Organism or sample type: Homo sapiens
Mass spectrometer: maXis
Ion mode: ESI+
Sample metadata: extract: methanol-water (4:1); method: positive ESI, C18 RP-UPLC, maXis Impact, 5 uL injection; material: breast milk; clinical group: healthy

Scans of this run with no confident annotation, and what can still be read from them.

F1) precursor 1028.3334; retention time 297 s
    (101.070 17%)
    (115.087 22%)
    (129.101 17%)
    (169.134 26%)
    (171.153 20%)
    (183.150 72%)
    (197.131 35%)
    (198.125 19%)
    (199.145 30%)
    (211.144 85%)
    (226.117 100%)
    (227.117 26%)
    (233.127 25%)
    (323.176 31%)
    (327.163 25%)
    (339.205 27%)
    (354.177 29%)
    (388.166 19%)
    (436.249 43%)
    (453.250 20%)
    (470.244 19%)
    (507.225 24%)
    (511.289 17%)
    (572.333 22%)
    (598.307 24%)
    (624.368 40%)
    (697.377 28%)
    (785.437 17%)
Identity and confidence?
Fragments with one fitting formula: 169.134 C9H17N2O+, 115.087 C5H11N2O+.

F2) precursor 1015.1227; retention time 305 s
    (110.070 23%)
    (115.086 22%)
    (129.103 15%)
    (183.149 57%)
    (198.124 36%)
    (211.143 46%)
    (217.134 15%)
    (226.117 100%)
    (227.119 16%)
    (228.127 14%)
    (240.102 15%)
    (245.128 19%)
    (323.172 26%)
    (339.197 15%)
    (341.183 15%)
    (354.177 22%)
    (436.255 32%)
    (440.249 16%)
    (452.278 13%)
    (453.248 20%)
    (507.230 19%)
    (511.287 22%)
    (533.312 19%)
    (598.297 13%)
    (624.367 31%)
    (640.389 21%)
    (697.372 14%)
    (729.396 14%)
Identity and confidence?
Fragments with one fitting formula: 129.103 C6H13N2O+, 115.086 C5H11N2O+.

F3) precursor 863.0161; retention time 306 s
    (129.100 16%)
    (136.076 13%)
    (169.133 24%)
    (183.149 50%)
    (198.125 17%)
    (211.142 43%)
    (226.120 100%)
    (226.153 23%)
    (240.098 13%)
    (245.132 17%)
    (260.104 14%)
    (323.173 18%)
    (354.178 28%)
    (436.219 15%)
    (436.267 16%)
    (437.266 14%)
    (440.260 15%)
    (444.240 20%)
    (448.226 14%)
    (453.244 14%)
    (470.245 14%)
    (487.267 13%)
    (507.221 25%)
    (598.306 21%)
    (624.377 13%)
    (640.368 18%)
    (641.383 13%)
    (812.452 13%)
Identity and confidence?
Fragments with one fitting formula: 136.076 C8H10NO+.
